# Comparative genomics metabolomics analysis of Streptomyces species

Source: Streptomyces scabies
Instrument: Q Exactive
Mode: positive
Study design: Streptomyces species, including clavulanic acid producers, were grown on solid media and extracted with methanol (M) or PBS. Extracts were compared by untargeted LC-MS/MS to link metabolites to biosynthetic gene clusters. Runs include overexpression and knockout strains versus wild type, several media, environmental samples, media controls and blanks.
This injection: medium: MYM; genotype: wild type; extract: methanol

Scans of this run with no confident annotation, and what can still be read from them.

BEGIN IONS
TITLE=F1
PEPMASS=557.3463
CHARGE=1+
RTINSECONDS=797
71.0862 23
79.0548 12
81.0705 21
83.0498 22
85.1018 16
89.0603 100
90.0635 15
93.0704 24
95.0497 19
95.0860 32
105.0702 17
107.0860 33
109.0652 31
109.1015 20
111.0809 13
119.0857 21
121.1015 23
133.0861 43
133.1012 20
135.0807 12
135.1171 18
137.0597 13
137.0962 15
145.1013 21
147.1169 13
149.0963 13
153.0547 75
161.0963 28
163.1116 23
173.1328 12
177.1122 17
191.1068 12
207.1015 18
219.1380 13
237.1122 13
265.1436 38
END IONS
Best ion formula, uncertain: C33H49O7+. This scan alone may not settle the call. Estimated probability 0.86.
Possible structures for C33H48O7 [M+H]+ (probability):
Kazusamycin, CCC(C=CC1OC(=O)C=CC1C)=CC(C)CC=CC(C)=CC(CO)C(=O)C(C)C(O)C(C)CC(C)=CC(=O)O 10%
none of these 90%
Peaks:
m/z 265.1436 C15H21O4+
m/z 237.1122 C13H17O4+
m/z 219.1380 C14H19O2+
m/z 207.1015 C12H15O3+
m/z 191.1068 C12H15O2+
m/z 173.1328 C13H17+
m/z 163.1116 C11H15O+
m/z 161.0963 C11H13O+
m/z 153.0547 C8H9O3+
m/z 149.0963 C10H13O+
m/z 147.1169 C11H15+
m/z 145.1013 C11H13+
m/z 137.0962 C9H13O+
m/z 137.0597 C8H9O2+
m/z 135.1171 C10H15+
m/z 135.0807 C9H11O+
m/z 133.1012 C10H13+
m/z 121.1015 C9H13+
m/z 119.0857 C9H11+
m/z 111.0809 C7H11O+
m/z 109.1015 C8H13+
m/z 109.0652 C7H9O+
m/z 107.0860 C8H11+
m/z 105.0702 C8H9+
m/z 95.0860 C7H11+
m/z 95.0497 C6H7O+
m/z 93.0704 C7H9+
m/z 85.1018 C6H13+
m/z 83.0498 C5H7O+
m/z 81.0705 C6H9+
m/z 79.0548 C6H7+
m/z 71.0862 C5H11+

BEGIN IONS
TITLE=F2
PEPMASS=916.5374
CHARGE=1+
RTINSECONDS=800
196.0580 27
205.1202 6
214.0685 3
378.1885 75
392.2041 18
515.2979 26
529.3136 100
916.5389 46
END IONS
Best ion formula, uncertain: C48H79NNaO14+. Estimated probability 0.65.
Peaks:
m/z 916.5389 C48H79NNaO14+ (precursor)
m/z 529.3136 C29H46NaO7+
m/z 515.2979 C28H44NaO7+
m/z 392.2041 C19H31NNaO6+
m/z 378.1885 C18H29NNaO6+
m/z 205.1202 C11H18NaO2+
m/z 196.0580 C7H11NNaO4+

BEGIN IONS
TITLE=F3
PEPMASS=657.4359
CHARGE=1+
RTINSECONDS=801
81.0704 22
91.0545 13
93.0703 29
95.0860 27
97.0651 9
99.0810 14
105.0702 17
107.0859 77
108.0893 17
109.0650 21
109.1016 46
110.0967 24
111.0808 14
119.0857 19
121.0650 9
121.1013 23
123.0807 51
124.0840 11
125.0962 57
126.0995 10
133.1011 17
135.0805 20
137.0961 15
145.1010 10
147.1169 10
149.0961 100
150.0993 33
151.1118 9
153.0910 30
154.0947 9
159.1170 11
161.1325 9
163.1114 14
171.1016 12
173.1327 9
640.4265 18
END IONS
[M+H]+ of C39H60O8; a weak lead is C=CC=CCCC1OC2CCC3(C)OC4C(O)CC5(C)OC(CCC=C(C)C(C)=CC=O)C(C)CC5OC4CC3OC2CCC1(C)O or something close to it. Estimated probability 0.51.
Possible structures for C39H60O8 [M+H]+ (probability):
C=CC=CCCC1OC2CCC3(C)OC4C(O)CC5(C)OC(CCC=C(C)C(C)=CC=O)C(C)CC5OC4CC3OC2CCC1(C)O 17%
C=CC=CCCC1CC(C)(O)CC2OC3CC4OC5CC(C)C(CCC=C(C)C(C)=CC=O)OC5(C)CC(O)C4OC3(C)CCC2O1 10%
none of these 73%
Peaks:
m/z 173.1327 C13H17+
m/z 171.1016 C9H15O3+
m/z 163.1114 C11H15O+
m/z 161.1325 C12H17+
m/z 159.1170 C12H15+
m/z 153.0910 C9H13O2+
m/z 151.1118 C10H15O+
m/z 149.0961 C10H13O+
m/z 147.1169 C11H15+
m/z 145.1010 C11H13+
m/z 137.0961 C9H13O+
m/z 135.0805 C9H11O+
m/z 133.1011 C10H13+
m/z 125.0962 C8H13O+
m/z 123.0807 C8H11O+
m/z 121.1013 C9H13+
m/z 121.0650 C8H9O+
m/z 119.0857 C9H11+
m/z 111.0808 C7H11O+
m/z 109.1016 C8H13+
m/z 109.0650 C7H9O+
m/z 107.0859 C8H11+
m/z 105.0702 C8H9+
m/z 99.0810 C6H11O+
m/z 97.0651 C6H9O+
m/z 95.0860 C7H11+
m/z 93.0703 C7H9+
m/z 91.0545 C7H7+
m/z 81.0704 C6H9+

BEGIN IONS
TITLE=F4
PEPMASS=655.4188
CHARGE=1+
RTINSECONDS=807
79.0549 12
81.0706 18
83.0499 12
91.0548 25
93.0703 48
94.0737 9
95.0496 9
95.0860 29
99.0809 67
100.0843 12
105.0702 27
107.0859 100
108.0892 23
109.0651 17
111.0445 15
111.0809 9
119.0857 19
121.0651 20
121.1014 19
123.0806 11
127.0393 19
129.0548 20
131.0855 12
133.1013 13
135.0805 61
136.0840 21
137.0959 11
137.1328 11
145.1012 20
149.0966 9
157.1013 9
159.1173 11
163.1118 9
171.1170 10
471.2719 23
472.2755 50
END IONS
Likely formula C37H60O8 ([M+Na]+, ion C37H60NaO8+). This scan alone may not settle the call. Estimated probability 0.74.
Peaks:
m/z 471.2719 C26H40NaO6+
m/z 171.1170 C13H15+
m/z 163.1118 C11H15O+
m/z 159.1173 C12H15+
m/z 157.1013 C12H13+
m/z 149.0966 C10H13O+
m/z 145.1012 C11H13+
m/z 137.1328 C10H17+
m/z 137.0959 C9H13O+
m/z 135.0805 C9H11O+
m/z 133.1013 C10H13+
m/z 131.0855 C10H11+
m/z 129.0548 C6H9O3+
m/z 127.0393 C6H7O3+
m/z 123.0806 C8H11O+
m/z 121.1014 C9H13+
m/z 121.0651 C8H9O+
m/z 119.0857 C9H11+
m/z 111.0809 C7H11O+
m/z 111.0445 C6H7O2+
m/z 109.0651 C7H9O+
m/z 107.0859 C8H11+
m/z 105.0702 C8H9+
m/z 99.0809 C6H11O+
m/z 95.0860 C7H11+
m/z 95.0496 C6H7O+
m/z 93.0703 C7H9+
m/z 91.0548 C7H7+
m/z 83.0499 C5H7O+
m/z 81.0706 C6H9+
m/z 79.0549 C6H7+

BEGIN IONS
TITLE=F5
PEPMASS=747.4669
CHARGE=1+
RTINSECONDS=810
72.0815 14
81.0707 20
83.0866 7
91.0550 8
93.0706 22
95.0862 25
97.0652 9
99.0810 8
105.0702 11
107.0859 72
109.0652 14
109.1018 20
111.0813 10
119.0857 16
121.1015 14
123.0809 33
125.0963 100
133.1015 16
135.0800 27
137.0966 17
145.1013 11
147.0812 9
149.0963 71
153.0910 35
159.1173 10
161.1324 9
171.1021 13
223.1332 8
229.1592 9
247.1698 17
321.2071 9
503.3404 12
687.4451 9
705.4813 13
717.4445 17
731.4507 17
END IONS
Fragments with one fitting formula: 171.1021 C9H15O3+, 161.1324 C12H17+, 159.1173 C12H15+, 149.0963 C10H13O+, 145.1013 C11H13+, 137.0966 C9H13O+, 133.1015 C10H13+, 125.0963 C8H13O+, 123.0809 C8H11O+, 121.1015 C9H13+, 119.0857 C9H11+, 109.1018 C8H13+, 109.0652 C7H9O+, 107.0859 C8H11+, 105.0702 C8H9+, 99.0810 C6H11O+, 97.0652 C6H9O+. Formula: undetermined. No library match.

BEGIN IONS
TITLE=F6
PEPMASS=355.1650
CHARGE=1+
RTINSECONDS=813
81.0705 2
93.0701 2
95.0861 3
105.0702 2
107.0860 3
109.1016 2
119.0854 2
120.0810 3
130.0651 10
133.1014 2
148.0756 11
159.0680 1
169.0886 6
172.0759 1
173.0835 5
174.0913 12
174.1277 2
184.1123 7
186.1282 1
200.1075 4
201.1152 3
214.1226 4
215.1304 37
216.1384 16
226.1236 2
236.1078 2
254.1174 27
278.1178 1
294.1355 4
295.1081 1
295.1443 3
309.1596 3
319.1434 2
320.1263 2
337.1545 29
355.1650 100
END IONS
Tentatively Asperorydine H, CNc1cccc2c1C(=O)C1C3C(O)=C(C(C)=O)C(=O)N3C(C)(C)C1C2 (C20H22N2O4, [M+H]+). Estimated probability 0.65.
Possible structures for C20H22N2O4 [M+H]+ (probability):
Asperorydine H, CNc1cccc2c1C(=O)C1C3C(O)=C(C(C)=O)C(=O)N3C(C)(C)C1C2 65%
none of these 35%
Peaks:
m/z 355.1650 C20H23N2O4+ (precursor)
m/z 337.1545 C20H21N2O3+
m/z 309.1596 C19H21N2O2+
m/z 295.1443 C18H19N2O2+
m/z 254.1174 C16H16NO2+
m/z 236.1078 C16H14NO+
m/z 226.1236 C15H16NO+
m/z 216.1384 C14H18NO+
m/z 215.1304 C14H17NO+•
m/z 214.1226 C14H16NO+
m/z 200.1075 C13H14NO+
m/z 184.1123 C13H14N+
m/z 174.1277 C12H16N+
m/z 174.0913 C11H12NO+
m/z 173.0835 C11H11NO+•
m/z 169.0886 C12H11N+•
m/z 148.0756 C9H10NO+
m/z 133.1014 C10H13+
m/z 130.0651 C9H8N+
m/z 120.0810 C8H10N+
m/z 119.0854 C9H11+
m/z 109.1016 C8H13+
m/z 107.0860 C8H11+
m/z 105.0702 C8H9+
m/z 95.0861 C7H11+
m/z 93.0701 C7H9+
m/z 81.0705 C6H9+

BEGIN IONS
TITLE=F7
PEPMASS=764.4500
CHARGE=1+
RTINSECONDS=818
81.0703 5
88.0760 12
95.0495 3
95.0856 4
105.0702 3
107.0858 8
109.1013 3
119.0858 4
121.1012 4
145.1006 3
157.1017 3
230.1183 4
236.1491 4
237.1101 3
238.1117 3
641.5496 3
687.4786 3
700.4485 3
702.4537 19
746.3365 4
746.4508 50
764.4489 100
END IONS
Fragments with one fitting formula: 157.1017 C12H13+, 121.1012 C9H13+, 119.0858 C9H11+, 109.1013 C8H13+, 107.0858 C8H11+, 105.0702 C8H9+, 95.0856 C7H11+, 95.0495 C6H7O+, 88.0760 C4H10NO+, 81.0703 C6H9+. Formula: undetermined. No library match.

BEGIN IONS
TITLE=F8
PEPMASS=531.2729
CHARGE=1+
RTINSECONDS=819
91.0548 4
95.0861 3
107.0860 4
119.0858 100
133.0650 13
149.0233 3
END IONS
Fragments with one fitting formula: 119.0858 C9H11+. Ranked ion formulas (unconfirmed): C33H39O6+ (score 0.19, explains 90%). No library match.

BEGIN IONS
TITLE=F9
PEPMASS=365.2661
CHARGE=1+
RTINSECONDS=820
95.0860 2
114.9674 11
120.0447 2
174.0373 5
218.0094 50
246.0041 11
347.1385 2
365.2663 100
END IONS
Ion formula C20H38NaO4+; adduct and structure open. Another ion of the same compound would help confirm this.

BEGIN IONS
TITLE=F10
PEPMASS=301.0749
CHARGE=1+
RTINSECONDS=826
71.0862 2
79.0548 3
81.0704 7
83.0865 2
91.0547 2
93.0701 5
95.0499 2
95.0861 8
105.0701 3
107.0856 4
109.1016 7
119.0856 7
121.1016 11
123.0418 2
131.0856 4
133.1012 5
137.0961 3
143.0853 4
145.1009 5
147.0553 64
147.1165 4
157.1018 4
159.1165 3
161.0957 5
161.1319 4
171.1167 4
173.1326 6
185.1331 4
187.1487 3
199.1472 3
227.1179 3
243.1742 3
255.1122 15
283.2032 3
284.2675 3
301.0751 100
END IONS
[M+H]+ of C14H12N4O2S; probably Sulfaquinoxaline, Nc1ccc(S(=O)(=O)Nc2cnc3ccccc3n2)cc1 or a near isomer. This scan alone may not settle the call. Estimated probability 0.70.
Possible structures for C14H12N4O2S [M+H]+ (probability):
Sulfaquinoxaline, Nc1ccc(S(=O)(=O)Nc2cnc3ccccc3n2)cc1 30%
CC1=NN(c2ccccc2)C(=O)C1C=C1NC(=S)NC1=O 3%
none of these 67%
Peaks:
m/z 301.0751 C14H13N4O2S+ (precursor)
m/z 157.1018 C12H13+
m/z 147.0553 C8H7N2O+
m/z 145.1009 C11H13+
m/z 143.0853 C11H11+
m/z 131.0856 C10H11+
m/z 105.0701 C8H9+
m/z 93.0701 C7H9+
m/z 81.0704 C6H9+
m/z 79.0548 C6H7+

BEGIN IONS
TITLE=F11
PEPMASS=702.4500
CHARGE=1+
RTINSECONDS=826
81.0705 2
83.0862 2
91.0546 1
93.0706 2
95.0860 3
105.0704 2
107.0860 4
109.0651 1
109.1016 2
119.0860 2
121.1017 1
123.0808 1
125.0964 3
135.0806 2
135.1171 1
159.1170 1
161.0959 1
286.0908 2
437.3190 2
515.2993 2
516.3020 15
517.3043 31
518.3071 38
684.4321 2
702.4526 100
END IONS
Fragments with one fitting formula: 135.0806 C9H11O+, 125.0964 C8H13O+, 109.1016 C8H13+, 107.0860 C8H11+, 105.0704 C8H9+, 95.0860 C7H11+. Formula: undetermined. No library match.

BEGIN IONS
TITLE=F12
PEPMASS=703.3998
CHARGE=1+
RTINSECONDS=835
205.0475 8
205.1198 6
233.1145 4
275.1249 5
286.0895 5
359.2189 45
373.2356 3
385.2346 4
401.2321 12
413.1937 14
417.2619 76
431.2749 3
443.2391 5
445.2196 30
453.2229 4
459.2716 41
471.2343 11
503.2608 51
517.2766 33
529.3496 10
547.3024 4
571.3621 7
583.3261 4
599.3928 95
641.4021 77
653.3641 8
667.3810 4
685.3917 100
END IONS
Best ion formula, uncertain: C37H60NaO11+. Another ion of the same compound would help confirm this. Estimated probability 0.52.
Peaks:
m/z 685.3917 C37H58NaO10+
m/z 641.4021 C36H58NaO8+
m/z 599.3928 C34H56NaO7+
m/z 571.3621 C32H52NaO7+
m/z 529.3496 C30H50NaO6+
m/z 517.2766 C27H42NaO8+
m/z 503.2608 C26H40NaO8+
m/z 459.2716 C25H40NaO6+
m/z 445.2196 C23H34NaO7+
m/z 417.2619 C23H38NaO5+
m/z 413.1937 C22H30NaO6+
m/z 401.2321 C24H33O5+
m/z 385.2346 C22H34NaO4+
m/z 359.2189 C20H32NaO4+
m/z 275.1249 C14H20NaO4+
m/z 233.1145 C12H18NaO3+
m/z 205.1198 C11H18NaO2+
m/z 205.0475 C9H10NaO4+

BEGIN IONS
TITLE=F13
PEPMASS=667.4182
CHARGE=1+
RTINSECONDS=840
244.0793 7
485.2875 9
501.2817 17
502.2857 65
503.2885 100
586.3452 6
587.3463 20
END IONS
Best ion formula, uncertain: C38H60NaO8+. This scan alone may not settle the call. Much of the strong signal is not assigned to this ion.

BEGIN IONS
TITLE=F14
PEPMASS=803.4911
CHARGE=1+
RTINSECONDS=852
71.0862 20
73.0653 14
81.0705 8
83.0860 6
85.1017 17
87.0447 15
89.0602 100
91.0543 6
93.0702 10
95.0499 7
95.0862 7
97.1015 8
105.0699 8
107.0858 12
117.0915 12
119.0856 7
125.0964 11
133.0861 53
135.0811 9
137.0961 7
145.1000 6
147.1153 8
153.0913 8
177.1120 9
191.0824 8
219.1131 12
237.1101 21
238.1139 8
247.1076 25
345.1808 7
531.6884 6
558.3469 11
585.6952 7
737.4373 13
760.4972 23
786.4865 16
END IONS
[M+Na]+ of C43H72O12; a weak lead is COC(=O)C(C)C1OC(CC2CC(OC)C(C)C3(O2)OC(C)(C2CCC(C)(C4OC(C5OC(O)(COC(C)=O)C(C)CC5C)CC4C)O2)CC3C)CCC1C or something close to it. Another ion of the same compound would help confirm this. Estimated probability 0.50.
Peaks:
m/z 237.1101 C11H18NaO4+
m/z 153.0913 C9H13O2+
m/z 137.0961 C9H13O+
m/z 135.0811 C9H11O+
m/z 125.0964 C8H13O+
m/z 119.0856 C9H11+
m/z 117.0915 C6H13O2+
m/z 107.0858 C8H11+
m/z 105.0699 C8H9+
m/z 97.1015 C7H13+
m/z 95.0862 C7H11+
m/z 95.0499 C6H7O+
m/z 93.0702 C7H9+
m/z 91.0543 C7H7+
m/z 87.0447 C4H7O2+
m/z 85.1017 C6H13+
m/z 83.0860 C6H11+
m/z 81.0705 C6H9+
m/z 73.0653 C4H9O+
m/z 71.0862 C5H11+

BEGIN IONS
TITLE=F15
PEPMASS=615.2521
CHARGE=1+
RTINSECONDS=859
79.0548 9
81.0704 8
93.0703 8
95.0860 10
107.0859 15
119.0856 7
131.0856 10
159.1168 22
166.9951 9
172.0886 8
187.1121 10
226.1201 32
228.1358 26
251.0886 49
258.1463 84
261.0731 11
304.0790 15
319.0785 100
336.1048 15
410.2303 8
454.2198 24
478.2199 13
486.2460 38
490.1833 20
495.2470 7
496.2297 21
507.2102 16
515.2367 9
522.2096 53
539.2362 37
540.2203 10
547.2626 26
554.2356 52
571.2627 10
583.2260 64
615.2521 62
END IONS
Precursor loses CH4O to 583.2260, C2H5NO2 to 540.2203. Fragments with one fitting formula: 159.1168 C12H15+, 131.0856 C10H11+, 119.0856 C9H11+, 107.0859 C8H11+, 95.0860 C7H11+, 93.0703 C7H9+, 81.0704 C6H9+, 79.0548 C6H7+. Ranked ion formulas (unconfirmed): C35H39N2O6S+ (score 0.26, explains 100%). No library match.
